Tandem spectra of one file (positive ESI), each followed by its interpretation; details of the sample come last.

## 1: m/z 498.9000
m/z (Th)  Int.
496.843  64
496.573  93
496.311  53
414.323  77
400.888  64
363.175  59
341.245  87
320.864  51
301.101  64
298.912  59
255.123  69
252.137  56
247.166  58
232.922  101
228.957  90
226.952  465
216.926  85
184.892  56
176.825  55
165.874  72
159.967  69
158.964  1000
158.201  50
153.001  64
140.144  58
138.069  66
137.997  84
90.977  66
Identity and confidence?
Likely inorganic or metal-containing ion. This scan alone may not settle the call. RT = 9.4 min

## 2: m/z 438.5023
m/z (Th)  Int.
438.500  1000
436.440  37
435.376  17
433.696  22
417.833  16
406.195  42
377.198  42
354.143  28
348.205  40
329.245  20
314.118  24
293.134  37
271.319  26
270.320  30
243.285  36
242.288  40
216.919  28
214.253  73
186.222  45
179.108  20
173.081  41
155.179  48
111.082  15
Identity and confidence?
Tentative composition C30H64N+. RT = 9.1 min

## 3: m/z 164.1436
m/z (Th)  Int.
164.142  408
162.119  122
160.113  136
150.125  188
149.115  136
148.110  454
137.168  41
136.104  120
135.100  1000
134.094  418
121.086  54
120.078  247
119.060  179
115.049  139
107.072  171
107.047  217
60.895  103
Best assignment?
Ion formula C11H18N+; adduct and structure open. This scan alone may not settle the call. Much of the strong signal is not assigned to this ion. RT = 9.4 min

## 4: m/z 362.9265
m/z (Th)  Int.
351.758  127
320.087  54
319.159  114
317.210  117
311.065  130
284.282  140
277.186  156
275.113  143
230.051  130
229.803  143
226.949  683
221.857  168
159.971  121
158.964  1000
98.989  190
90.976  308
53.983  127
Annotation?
Likely inorganic or metal-containing ion. This scan alone may not settle the call. RT = 9.6 min

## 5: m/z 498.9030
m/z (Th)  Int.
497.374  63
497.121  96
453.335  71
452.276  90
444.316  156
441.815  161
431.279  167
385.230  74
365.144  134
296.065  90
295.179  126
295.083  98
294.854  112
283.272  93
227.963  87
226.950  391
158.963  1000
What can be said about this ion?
Likely inorganic or metal-containing ion. This scan alone may not settle the call. RT = 8.7 min

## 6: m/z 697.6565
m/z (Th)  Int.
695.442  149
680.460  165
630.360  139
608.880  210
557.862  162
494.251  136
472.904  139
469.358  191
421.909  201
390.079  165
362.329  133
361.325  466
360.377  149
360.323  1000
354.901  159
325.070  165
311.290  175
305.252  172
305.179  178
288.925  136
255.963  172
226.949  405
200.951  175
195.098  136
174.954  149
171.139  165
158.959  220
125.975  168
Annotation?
Tentative composition C44H86N2NaO2+. Another ion of the same compound would help confirm this. Much of the strong signal is not assigned to this ion. RT = 9.2 min

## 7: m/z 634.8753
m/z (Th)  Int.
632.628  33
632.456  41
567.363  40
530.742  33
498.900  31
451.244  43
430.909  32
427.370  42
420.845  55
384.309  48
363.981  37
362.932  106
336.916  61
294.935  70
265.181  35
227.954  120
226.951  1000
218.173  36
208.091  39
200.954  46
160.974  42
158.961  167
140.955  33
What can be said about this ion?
Likely inorganic or metal-containing ion. RT = 9.6 min

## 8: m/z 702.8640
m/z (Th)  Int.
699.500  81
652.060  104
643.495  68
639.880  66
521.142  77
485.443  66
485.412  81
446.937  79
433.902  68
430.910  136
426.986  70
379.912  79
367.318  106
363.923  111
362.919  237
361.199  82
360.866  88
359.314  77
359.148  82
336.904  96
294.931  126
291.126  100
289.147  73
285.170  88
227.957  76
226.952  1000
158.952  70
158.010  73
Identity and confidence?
Probably not a sample metabolite as such: salt cluster ion, C7H14O21P2Na9+. This scan alone may not settle the call. RT = 8.9 min

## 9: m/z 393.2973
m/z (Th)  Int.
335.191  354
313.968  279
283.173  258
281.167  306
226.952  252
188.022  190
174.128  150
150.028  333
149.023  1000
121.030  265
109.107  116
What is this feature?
Ion formula C22H42NaO4+; adduct and structure open. This scan alone may not settle the call. RT = 9.2 min

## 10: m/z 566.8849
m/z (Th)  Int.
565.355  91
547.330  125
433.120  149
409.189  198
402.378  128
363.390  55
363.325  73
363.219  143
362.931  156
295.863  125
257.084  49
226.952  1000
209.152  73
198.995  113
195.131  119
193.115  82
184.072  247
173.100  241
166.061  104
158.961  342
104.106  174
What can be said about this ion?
Probably not a sample metabolite as such: salt cluster ion, C8O8F12Na5+. This scan alone may not settle the call. RT = 8.5 min

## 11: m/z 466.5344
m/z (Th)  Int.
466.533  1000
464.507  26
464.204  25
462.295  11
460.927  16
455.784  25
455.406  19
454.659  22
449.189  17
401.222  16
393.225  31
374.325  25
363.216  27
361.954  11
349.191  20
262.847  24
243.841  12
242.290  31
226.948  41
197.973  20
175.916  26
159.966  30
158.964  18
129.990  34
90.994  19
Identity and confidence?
Tentative composition C32H68N+. This scan alone may not settle the call. RT = 9.6 min

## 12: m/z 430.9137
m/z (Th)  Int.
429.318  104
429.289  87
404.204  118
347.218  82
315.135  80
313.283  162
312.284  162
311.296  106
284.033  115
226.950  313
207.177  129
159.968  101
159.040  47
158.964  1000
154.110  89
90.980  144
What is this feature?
Likely inorganic or metal-containing ion. RT = 9.3 min

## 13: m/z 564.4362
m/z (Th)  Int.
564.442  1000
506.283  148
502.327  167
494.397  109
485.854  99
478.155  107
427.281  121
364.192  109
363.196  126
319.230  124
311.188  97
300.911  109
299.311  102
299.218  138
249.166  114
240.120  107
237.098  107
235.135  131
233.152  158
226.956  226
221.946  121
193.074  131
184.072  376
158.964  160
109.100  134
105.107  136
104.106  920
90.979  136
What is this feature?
Tentative composition C30H63NO6P+. This scan alone may not settle the call. RT = 7.7 min

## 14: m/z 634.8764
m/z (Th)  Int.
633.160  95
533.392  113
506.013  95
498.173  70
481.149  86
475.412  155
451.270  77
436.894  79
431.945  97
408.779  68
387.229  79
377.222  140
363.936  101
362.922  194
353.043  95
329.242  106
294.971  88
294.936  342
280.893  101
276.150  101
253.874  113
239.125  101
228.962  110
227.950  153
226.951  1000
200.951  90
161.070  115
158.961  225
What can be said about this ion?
Likely inorganic or metal-containing ion. This scan alone may not settle the call. RT = 9.1 min

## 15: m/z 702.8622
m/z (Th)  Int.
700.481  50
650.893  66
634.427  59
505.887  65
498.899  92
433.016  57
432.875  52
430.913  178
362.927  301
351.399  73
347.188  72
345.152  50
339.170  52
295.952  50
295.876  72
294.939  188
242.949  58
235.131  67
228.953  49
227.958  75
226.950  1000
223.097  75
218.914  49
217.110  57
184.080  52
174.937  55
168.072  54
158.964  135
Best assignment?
Probably not a sample metabolite as such: salt cluster ion, C7H14O21P2Na9+. This scan alone may not settle the call. RT = 9.5 min

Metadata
Organism listed for the study: Scleractinia
MS platform: maXis
Preparation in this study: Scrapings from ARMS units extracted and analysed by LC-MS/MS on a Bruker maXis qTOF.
This injection: setting: coral reef with pH gradient, Papua New Guinea; method: maXis qTOF LC-MS; material: ARMS unit scrapings
Project: Papua New Guinea pH gradient ARMS
Repository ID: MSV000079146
